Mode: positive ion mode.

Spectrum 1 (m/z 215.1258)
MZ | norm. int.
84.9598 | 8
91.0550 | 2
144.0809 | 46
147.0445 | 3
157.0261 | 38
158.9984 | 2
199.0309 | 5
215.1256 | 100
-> Best ion formula, uncertain: C9H20NaO4+. Another ion of the same compound would help confirm this. RT = 102 s

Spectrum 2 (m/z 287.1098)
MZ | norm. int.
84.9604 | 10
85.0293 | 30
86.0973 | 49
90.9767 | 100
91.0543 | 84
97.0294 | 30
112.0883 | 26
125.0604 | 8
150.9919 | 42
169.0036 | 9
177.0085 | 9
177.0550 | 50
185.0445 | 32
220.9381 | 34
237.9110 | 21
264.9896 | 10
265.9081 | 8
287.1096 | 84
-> Fragments with one fitting formula: 125.0604 C7H9O2+, 91.0543 C7H7+. Possible markers: 91.0543 (benzyl or tropylium). No formula scored well. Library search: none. RT = 103 s

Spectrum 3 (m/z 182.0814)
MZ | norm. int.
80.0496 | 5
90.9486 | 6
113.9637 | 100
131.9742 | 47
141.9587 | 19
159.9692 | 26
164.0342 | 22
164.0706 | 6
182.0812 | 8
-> Best ion formula, uncertain: C9H12NO3+. Much of the strong signal is not assigned to this ion. RT = 103 s

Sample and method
Organism: Zea mays with Bacillus subtilis
Instrument: Q-Exactive
Preparation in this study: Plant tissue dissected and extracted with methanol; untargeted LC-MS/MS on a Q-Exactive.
Treatment: Bacillus subtilis inoculation
Material: corn plant tissue
Extract: methanol
Data set: Corn-Bacillus Interaction V
Accession: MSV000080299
